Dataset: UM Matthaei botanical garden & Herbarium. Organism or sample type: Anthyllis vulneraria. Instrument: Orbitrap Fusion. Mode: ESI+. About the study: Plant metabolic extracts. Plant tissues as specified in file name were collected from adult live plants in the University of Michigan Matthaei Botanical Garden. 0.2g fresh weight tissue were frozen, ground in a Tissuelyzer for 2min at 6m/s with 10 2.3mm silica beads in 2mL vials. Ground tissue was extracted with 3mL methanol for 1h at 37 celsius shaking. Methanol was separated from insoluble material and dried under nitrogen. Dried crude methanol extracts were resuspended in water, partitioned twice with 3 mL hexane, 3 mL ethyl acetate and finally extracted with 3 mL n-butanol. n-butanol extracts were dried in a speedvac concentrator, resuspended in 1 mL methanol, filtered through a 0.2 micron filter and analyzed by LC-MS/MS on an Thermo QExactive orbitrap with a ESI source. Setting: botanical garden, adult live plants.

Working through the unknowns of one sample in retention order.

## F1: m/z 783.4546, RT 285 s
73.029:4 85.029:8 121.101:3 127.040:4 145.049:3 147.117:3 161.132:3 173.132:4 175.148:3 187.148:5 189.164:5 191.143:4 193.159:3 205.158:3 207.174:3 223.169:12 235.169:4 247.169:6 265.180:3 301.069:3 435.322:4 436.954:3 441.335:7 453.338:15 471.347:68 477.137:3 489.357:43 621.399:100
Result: [M+H]+ of C41H66O14; a weak lead is 3-Ara-28-Glc-Bayogenin, CC1(C)CCC2(C(=O)OC3OC(CO)C(O)C(O)C3O)CCC3(C)C(=CCC4C5(C)CC(O)C(OC6OCC(O)C(O)C6O)C(C)(CO)C5CCC43C)C2C1 or something close to it. (p = 0.65).
Peak assignments: m/z 85.029 C4H5O2+; m/z 187.148 C14H19+; m/z 189.164 C14H21+; m/z 223.169 C14H23O2+; m/z 235.169 C15H23O2+; m/z 247.169 C16H23O2+; m/z 453.338 C30H45O3+; m/z 471.347 C30H47O4+; m/z 489.357 C30H49O5+; m/z 621.399 C35H57O9+

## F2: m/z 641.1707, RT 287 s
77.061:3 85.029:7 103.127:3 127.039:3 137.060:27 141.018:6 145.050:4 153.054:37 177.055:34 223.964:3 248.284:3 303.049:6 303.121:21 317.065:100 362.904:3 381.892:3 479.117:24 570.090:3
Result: Ion C28H33O17+, likely [M+H]+ of C28H32O17; structure open. Likely class: Flavonoids. (p = 0.95).
Chance of each structure for C28H32O17 [M+H]+: Isorhamnetin-3,7-di-O-glucoside, COc1cc(-c2oc3cc(OC4OC(CO)C(O)C(O)C4O)cc(O)c3c(=O)c2OC2OC(CO)C(O)C(O)C2O)ccc1O (0.09); Isorhamnetin 3-gentiobioside, COc1cc(-c2oc3cc(O)cc(O)c3c(=O)c2OC2OC(COC3OC(CO)C(O)C(O)C3O)C(O)C(O)C2O)ccc1O (0.05); COc1c(-c2ccc(OC3OC(CO)C(O)C(O)C3O)c(O)c2)oc2cc(OC3OC(CO)C(O)C(O)C3O)cc(O)c2c1=O (0.04); COc1cc(-c2oc3cc(O)cc(O)c3c(=O)c2OC2OC(CO)C(O)C(O)C2O)ccc1OC1OC(CO)C(O)C(O)C1O (0.04); none of these (0.78)
Peak assignments: m/z 85.029 C4H5O2+; m/z 137.060 C8H9O2+; m/z 141.018 C6H5O4+; m/z 153.054 C8H9O3+; m/z 177.055 C10H9O3+; m/z 303.049 C15H11O7+; m/z 317.065 C16H13O7+; m/z 479.117 C22H23O12+

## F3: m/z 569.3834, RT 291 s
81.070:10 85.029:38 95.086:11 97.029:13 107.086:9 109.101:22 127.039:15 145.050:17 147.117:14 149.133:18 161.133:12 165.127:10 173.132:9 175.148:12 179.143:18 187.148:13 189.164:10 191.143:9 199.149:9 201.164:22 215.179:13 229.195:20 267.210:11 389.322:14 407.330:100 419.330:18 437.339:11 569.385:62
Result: Ion formula probably C35H53O6+. (p = 0.82).
Peak assignments: m/z 81.070 C6H9+; m/z 85.029 C4H5O2+; m/z 95.086 C7H11+; m/z 97.029 C5H5O2+; m/z 107.086 C8H11+; m/z 109.101 C8H13+; m/z 127.039 C6H7O3+; m/z 147.117 C11H15+; m/z 149.133 C11H17+; m/z 161.133 C12H17+; m/z 165.127 C11H17O+; m/z 173.132 C13H17+; m/z 175.148 C13H19+; m/z 179.143 C12H19O+; m/z 187.148 C14H19+; m/z 189.164 C14H21+; m/z 191.143 C13H19O+; m/z 199.149 C15H19+; m/z 201.164 C15H21+; m/z 215.179 C16H23+; m/z 229.195 C17H25+; m/z 389.322 C29H41+; m/z 407.330 C29H43O+; m/z 419.330 C30H43O+; m/z 569.385 C35H53O6+ precursor

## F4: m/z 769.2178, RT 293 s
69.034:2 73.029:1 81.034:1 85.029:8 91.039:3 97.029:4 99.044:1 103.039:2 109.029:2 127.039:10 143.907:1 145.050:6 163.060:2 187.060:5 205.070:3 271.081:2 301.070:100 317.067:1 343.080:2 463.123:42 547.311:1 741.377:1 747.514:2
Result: [M+H]+ of C34H40O20; a weak lead is Oxytroflavoside E, COc1cc(O)c2c(=O)c(OC3OC(COC(=O)CC(C)(O)CC(=O)O)C(O)C(O)C3O)c(-c3ccc(OC4OC(CO)C(O)C(O)C4O)cc3)oc2c1 or something close to it. Likely class: Flavonoids. (p = 0.52).
Chance of each structure for C34H40O20 [M+H]+: Oxytroflavoside E, COc1cc(O)c2c(=O)c(OC3OC(COC(=O)CC(C)(O)CC(=O)O)C(O)C(O)C3O)c(-c3ccc(OC4OC(CO)C(O)C(O)C4O)cc3)oc2c1 (0.17); none of these (0.83)
Peak assignments: m/z 85.029 C4H5O2+; m/z 127.039 C6H7O3+; m/z 187.060 C8H11O5+; m/z 301.070 C16H13O6+; m/z 463.123 C22H23O11+

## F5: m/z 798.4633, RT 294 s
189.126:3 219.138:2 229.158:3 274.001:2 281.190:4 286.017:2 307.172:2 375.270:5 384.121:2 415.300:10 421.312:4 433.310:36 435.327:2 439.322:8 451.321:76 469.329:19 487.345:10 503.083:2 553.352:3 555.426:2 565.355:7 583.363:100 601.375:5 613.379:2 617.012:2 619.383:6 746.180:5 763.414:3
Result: Ion C41H68NO14+, likely [M+NH4]+ of C41H64O14; structure open.

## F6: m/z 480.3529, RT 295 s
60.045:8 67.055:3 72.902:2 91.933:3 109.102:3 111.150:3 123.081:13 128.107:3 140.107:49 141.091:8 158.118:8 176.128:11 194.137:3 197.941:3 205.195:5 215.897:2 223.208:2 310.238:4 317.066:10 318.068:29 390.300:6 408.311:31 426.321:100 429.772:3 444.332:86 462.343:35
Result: Ion C24H50NO8+, likely [M+H]+ of C24H49NO8; structure open. (p = 0.79).
Peak assignments: m/z 60.045 C2H6NO+; m/z 123.081 C8H11O+; m/z 140.107 C8H14NO+; m/z 141.091 C8H13O2+; m/z 158.118 C8H16NO2+; m/z 176.128 C8H18NO3+; m/z 205.195 C15H25+; m/z 390.300 C24H40NO3+ (H10O5 lost); m/z 408.311 C24H42NO4+ (H8O4 lost); m/z 426.321 C24H44NO5+ (3 H2O lost); m/z 444.332 C24H46NO6+ (2 H2O lost); m/z 462.343 C24H48NO7+ (H2O lost)

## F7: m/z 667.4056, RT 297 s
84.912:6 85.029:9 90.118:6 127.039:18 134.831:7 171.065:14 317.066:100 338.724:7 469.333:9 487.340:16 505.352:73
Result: Ion formula probably C36H59O11+. (p = 0.75).
Peak assignments: m/z 85.029 C4H5O2+; m/z 127.039 C6H7O3+; m/z 171.065 C8H11O4+; m/z 317.066 C16H13O7+; m/z 469.333 C30H45O4+; m/z 487.340 C30H47O5+; m/z 505.352 C30H49O6+

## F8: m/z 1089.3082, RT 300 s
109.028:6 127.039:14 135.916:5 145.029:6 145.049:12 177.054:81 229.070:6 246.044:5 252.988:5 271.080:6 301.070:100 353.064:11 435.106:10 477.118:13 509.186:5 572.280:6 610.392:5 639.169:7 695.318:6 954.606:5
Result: Ion formula probably C50H57O27+. Another ion of the same compound would help confirm this. (p = 0.82).
Peak assignments: m/z 109.028 C6H5O2+; m/z 127.039 C6H7O3+; m/z 145.029 C9H5O2+; m/z 177.054 C10H9O3+; m/z 229.070 C10H13O6+; m/z 301.070 C16H13O6+; m/z 477.118 C26H21O9+; m/z 509.186 C21H33O14+

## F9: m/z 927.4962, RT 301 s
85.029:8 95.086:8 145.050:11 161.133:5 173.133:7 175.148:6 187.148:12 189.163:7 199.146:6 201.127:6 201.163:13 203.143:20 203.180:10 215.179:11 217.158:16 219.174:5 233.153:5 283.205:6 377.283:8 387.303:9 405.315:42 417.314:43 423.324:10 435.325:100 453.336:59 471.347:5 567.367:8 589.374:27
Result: Ion C47H75O18+, likely [M+H]+ of C47H74O18; structure open. Likely class: Prenol lipids. (p = 0.81).
Peak assignments: m/z 85.029 C4H5O2+; m/z 95.086 C7H11+; m/z 161.133 C12H17+; m/z 173.133 C13H17+; m/z 175.148 C13H19+; m/z 187.148 C14H19+; m/z 189.163 C14H21+; m/z 201.127 C14H17O+; m/z 201.163 C15H21+; m/z 203.143 C14H19O+; m/z 203.180 C15H23+; m/z 215.179 C16H23+; m/z 217.158 C15H21O+; m/z 219.174 C15H23O+; m/z 283.205 C20H27O+; m/z 377.283 C27H37O+; m/z 405.315 C29H41O+; m/z 417.314 C30H41O+; m/z 435.325 C30H43O2+; m/z 453.336 C30H45O3+; m/z 471.347 C30H47O4+; m/z 567.367 C35H51O6+; m/z 589.374 C34H53O8+

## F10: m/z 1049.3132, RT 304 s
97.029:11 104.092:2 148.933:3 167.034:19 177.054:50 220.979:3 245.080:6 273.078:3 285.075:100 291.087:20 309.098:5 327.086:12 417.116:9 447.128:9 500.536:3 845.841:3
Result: Ion formula probably C48H57O26+. (p = 0.81).
Chance of each structure for C48H56O26 [M+H]+: COc1cc(C=CC(=O)OC2C(O)C(COC3OC(C)C(O)C(OC4OCC(O)C(O)C4O)C3O)OC(Oc3c(-c4ccc(O)cc4)oc4cc(O)cc(O)c4c3=O)C2OC2OC(C)C(O)C(O)C2O)ccc1O (0.10); COc1cc(C=CC(=O)OC2C(COC3OC(C)C(O)C(OC4OCC(O)C(O)C4O)C3O)OC(Oc3c(-c4ccc(O)cc4)oc4cc(O)cc(O)c4c3=O)C(OC3OC(C)C(O)C(O)C3O)C2O)ccc1O (0.07); none of these (0.83)
Peak assignments: m/z 97.029 C5H5O2+; m/z 167.034 C8H7O4+; m/z 177.054 C10H9O3+; m/z 285.075 C16H13O5+; m/z 291.087 C15H15O6+; m/z 309.098 C15H17O7+; m/z 327.086 C18H15O6+; m/z 447.128 C22H23O10+

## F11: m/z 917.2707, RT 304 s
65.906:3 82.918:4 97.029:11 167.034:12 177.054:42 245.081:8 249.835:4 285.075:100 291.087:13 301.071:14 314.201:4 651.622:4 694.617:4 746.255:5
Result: Ion formula probably C43H49O22+. A better scan would help confirm this. (p = 0.86).
Peak assignments: m/z 97.029 C5H5O2+; m/z 167.034 C8H7O4+; m/z 177.054 C10H9O3+; m/z 245.081 C14H13O4+; m/z 285.075 C16H13O5+; m/z 291.087 C15H15O6+; m/z 301.071 C16H13O6+

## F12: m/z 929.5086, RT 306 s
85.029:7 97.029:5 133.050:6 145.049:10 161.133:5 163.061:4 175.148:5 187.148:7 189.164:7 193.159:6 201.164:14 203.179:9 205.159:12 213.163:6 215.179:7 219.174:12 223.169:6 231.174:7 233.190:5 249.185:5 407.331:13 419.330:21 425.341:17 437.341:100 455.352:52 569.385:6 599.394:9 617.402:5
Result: Ion C47H77O18+, likely [M+H]+ of C47H76O18; structure open. Likely class: Prenol lipids. (p = 0.86).
Peak assignments: m/z 85.029 C4H5O2+; m/z 97.029 C5H5O2+; m/z 133.050 C5H9O4+; m/z 161.133 C12H17+; m/z 163.061 C6H11O5+; m/z 175.148 C13H19+; m/z 187.148 C14H19+; m/z 189.164 C14H21+; m/z 193.159 C13H21O+; m/z 201.164 C15H21+; m/z 203.179 C15H23+; m/z 205.159 C14H21O+; m/z 213.163 C16H21+; m/z 215.179 C16H23+; m/z 219.174 C15H23O+; m/z 223.169 C14H23O2+; m/z 231.174 C16H23O+; m/z 233.190 C16H25O+; m/z 249.185 C16H25O2+; m/z 407.331 C29H43O+; m/z 419.330 C30H43O+; m/z 425.341 C29H45O2+; m/z 437.341 C30H45O2+; m/z 455.352 C30H47O3+; m/z 569.385 C35H53O6+; m/z 599.394 C36H55O7+

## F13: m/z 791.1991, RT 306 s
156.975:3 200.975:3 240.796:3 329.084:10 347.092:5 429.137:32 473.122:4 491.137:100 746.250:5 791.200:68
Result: Ion formula probably C34H40NaO20+. (p = 0.87).
Peak assignments: m/z 329.084 C12H18NaO9+; m/z 347.092 C21H15O5+; m/z 429.137 C17H26NaO11+; m/z 473.122 C25H22NaO8+; m/z 791.200 C34H40NaO20+ precursor

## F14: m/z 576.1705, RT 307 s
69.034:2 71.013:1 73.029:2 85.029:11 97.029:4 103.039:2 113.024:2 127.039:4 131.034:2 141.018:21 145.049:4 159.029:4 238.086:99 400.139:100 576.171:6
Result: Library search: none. Formula candidates: C27H30NO13+ (100% of fragment height). Assuming C27H30NO13+: peaks explained: 400.139 C21H22NO7+, 238.086 C15H12NO2+, 159.029 C6H7O5+, 141.018 C6H5O4+, 127.039 C6H7O3+, 85.029 C4H5O2+. Losses from the precursor: C6H8O6 to 400.139.

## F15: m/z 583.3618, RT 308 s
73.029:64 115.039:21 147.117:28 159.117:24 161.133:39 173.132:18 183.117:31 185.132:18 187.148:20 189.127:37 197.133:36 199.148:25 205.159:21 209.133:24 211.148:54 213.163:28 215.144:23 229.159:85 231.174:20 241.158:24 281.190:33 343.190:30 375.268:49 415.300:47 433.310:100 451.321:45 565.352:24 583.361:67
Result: Ion formula probably C35H51O7+. (p = 0.82).
Peak assignments: m/z 73.029 C3H5O2+; m/z 115.039 C5H7O3+; m/z 147.117 C11H15+; m/z 159.117 C12H15+; m/z 161.133 C12H17+; m/z 173.132 C13H17+; m/z 183.117 C14H15+; m/z 185.132 C14H17+; m/z 187.148 C14H19+; m/z 189.127 C13H17O+; m/z 197.133 C15H17+; m/z 199.148 C15H19+; m/z 205.159 C14H21O+; m/z 209.133 C16H17+; m/z 211.148 C16H19+; m/z 213.163 C16H21+; m/z 215.144 C15H19O+; m/z 229.159 C16H21O+; m/z 231.174 C16H23O+; m/z 241.158 C17H21O+; m/z 281.190 C20H25O+; m/z 343.190 C21H27O4+; m/z 375.268 C27H35O+; m/z 415.300 C30H39O+; m/z 433.310 C30H41O2+; m/z 451.321 C30H43O3+; m/z 565.352 C35H49O6+ (H2O lost); m/z 583.361 C35H51O7+ precursor

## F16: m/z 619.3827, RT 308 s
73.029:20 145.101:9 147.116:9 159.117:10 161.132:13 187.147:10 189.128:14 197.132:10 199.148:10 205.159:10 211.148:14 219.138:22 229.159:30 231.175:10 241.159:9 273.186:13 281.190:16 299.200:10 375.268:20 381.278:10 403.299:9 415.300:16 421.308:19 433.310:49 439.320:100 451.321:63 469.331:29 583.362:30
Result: Ion formula probably C35H55O9+. (p = 0.89).
Peak assignments: m/z 73.029 C3H5O2+; m/z 145.101 C11H13+; m/z 147.116 C11H15+; m/z 159.117 C12H15+; m/z 161.132 C12H17+; m/z 189.128 C13H17O+; m/z 197.132 C15H17+; m/z 199.148 C15H19+; m/z 205.159 C14H21O+; m/z 211.148 C16H19+; m/z 219.138 C14H19O2+; m/z 229.159 C16H21O+; m/z 231.175 C16H23O+; m/z 241.159 C17H21O+; m/z 273.186 C18H25O2+; m/z 281.190 C20H25O+; m/z 299.200 C20H27O2+; m/z 381.278 C26H37O2+; m/z 439.320 C29H43O3+; m/z 451.321 C30H43O3+; m/z 469.331 C30H45O4+; m/z 583.362 C35H51O7+ (2 H2O lost)

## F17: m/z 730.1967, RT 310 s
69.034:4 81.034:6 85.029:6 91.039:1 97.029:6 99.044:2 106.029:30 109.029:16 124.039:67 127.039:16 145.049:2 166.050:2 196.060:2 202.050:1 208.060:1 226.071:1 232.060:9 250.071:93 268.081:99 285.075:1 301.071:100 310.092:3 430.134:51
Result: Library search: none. Formula candidates: C34H36NO17+ (100% of fragment height). If right, neutral C34H32O17, [M+NH4]+. Assuming C34H36NO17+: assigned ions: 430.134 C18H24NO11+, 301.071 C16H13O6+, 268.081 C12H14NO6+, 250.071 C12H12NO5+, 232.060 C12H10NO4+, 127.039 C6H7O3+, 109.029 C6H5O2+, 97.029 C5H5O2+, 85.029 C4H5O2+, 81.034 C5H5O+, 69.034 C4H5O+.

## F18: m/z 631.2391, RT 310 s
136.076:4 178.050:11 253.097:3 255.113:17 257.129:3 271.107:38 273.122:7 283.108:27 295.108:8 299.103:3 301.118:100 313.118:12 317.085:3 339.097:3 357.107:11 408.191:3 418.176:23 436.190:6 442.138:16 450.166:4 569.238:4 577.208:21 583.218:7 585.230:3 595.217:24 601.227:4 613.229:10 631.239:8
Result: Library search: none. Formula candidates: C33H35N4O9+ (97% of fragment height). Losses from the precursor: 2 H2O to 595.217, 3 H2O to 577.208.

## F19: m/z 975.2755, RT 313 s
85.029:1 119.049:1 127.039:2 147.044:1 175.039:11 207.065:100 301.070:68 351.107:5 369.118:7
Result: Ion formula probably C45H51O24+. (p = 0.73).
Peak assignments: m/z 175.039 C10H7O3+; m/z 207.065 C11H11O4+; m/z 301.070 C16H13O6+; m/z 351.107 C17H19O8+; m/z 369.118 C17H21O9+
